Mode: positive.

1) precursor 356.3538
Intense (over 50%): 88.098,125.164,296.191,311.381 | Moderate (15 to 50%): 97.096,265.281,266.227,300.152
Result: Ion formula C22H46NO2+; adduct and structure open. Much of the strong signal is not assigned to this ion. RT 24.2 min.

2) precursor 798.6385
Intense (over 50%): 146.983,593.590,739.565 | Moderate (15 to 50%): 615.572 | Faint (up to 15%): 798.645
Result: Probably PC O-36:0, C44H90NO7P, as [M+Na]+. RT 24.0 min.
Peak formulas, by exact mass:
146.983 = C2H5NaO4P+
593.590 = C39H77O3+
739.565 = C41H81NaO7P+
798.645 = C44H90NNaO7P+ precursor

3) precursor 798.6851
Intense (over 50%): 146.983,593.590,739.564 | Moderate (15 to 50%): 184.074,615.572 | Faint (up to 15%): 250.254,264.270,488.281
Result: Ion formula probably C47H92NO8+. This scan alone may not settle the call. RT 24.2 min.

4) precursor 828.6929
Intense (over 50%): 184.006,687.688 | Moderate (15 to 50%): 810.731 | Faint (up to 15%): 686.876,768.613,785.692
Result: Ion formula probably C48H94NO9+. This scan alone may not settle the call. RT 24.3 min.

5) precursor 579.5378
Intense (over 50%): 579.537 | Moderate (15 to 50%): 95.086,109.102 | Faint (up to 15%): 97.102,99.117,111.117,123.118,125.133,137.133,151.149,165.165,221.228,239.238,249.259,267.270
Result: Ion formula probably C37H71O4+. RT 24.4 min.
Peak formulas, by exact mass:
95.086 = C7H11+
97.102 = C7H13+
99.117 = C7H15+
109.102 = C8H13+
111.117 = C8H15+
123.118 = C9H15+
125.133 = C9H17+
137.133 = C10H17+
151.149 = C11H19+
165.165 = C12H21+
221.228 = C16H29+
239.238 = C16H31O+
249.259 = C18H33+
267.270 = C18H35O+
579.537 = C37H71O4+ precursor

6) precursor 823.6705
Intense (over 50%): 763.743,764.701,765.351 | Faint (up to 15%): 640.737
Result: Ion formula C46H93N2NaO6P+; adduct and structure open. This scan alone may not settle the call. Much of the strong signal is not assigned to this ion. RT 24.0 min.

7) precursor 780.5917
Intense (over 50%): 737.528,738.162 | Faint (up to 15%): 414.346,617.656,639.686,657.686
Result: Ion formula probably C43H84NNaO7P+. Another ion of the same compound would help confirm this. Much of the strong signal is not assigned to this ion. RT 24.1 min.

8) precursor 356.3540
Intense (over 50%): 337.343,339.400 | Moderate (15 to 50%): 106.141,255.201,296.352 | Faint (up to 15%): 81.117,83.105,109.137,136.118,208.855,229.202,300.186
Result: Ion formula probably C22H46NO2+. Much of the strong signal is not assigned to this ion. RT 24.0 min.

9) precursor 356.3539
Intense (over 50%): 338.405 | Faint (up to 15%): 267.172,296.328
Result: Ion formula C22H46NO2+; adduct and structure open. Much of the strong signal is not assigned to this ion. RT 24.3 min.

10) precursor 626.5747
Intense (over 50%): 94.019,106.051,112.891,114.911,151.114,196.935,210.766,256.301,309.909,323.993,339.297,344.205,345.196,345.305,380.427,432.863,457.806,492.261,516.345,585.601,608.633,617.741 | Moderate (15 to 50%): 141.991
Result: Ion formula probably C38H76NO5+. Much of the strong signal is not assigned to this ion. RT 24.0 min.

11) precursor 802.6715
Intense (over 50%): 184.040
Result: Ion formula probably C46H93NO7P+. RT 24.2 min.

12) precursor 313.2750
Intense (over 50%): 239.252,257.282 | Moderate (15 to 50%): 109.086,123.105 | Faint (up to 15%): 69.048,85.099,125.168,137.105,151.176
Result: Ion formula probably C19H37O3+. This scan alone may not settle the call. Much of the strong signal is not assigned to this ion. RT 24.3 min.

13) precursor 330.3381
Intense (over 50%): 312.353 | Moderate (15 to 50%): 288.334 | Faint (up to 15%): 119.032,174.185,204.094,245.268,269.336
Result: Ion formula probably C20H44NO2+. Much of the strong signal is not assigned to this ion. RT 23.8 min.

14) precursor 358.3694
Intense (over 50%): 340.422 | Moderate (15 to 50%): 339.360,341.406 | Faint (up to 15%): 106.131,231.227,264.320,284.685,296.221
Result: Ion formula probably C22H48NO2+. Much of the strong signal is not assigned to this ion. RT 24.2 min.

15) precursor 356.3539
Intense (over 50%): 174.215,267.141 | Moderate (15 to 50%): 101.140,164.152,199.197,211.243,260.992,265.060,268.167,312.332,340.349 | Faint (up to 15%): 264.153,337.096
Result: Ion formula C22H46NO2+; adduct and structure open. Much of the strong signal is not assigned to this ion. RT 23.8 min.

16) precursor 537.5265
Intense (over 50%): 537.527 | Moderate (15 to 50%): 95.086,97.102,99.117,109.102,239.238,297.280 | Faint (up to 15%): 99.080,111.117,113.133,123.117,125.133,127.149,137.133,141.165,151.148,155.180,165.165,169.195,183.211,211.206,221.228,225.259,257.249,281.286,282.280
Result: Formula candidates: C35H69O3+, score 0.88. The first would be C35H68O3 as [M+H]+. If C35H69O3+: peaks explained: 297.280 C19H37O2+, 281.286 C19H37O+, 257.249 C16H33O2+, 239.238 C16H31O+, 225.259 C16H33+, 221.228 C16H29+, 211.206 C14H27O+, 183.211 C13H27+, 169.195 C12H25+, 165.165 C12H21+, 155.180 C11H23+, 151.148 C11H19+, 141.165 C10H21+, 137.133 C10H17+, 127.149 C9H19+, 125.133 C9H17+, 123.117 C9H15+, 113.133 C8H17+, 111.117 C8H15+, 109.102 C8H13+, 99.117 C7H15+, 99.080 C6H11O+, 97.102 C7H13+, 95.086 C7H11+. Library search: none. RT 24.3 min.

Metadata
Sample origin: Homo sapiens
Mass spectrometer: LTQ Orbitrap Velos
Study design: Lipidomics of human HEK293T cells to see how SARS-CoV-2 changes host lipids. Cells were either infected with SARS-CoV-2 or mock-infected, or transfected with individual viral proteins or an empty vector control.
Strain: HEK293T
Material: cells
Treatment: viral protein M plasmid
Time: 48 h
Study: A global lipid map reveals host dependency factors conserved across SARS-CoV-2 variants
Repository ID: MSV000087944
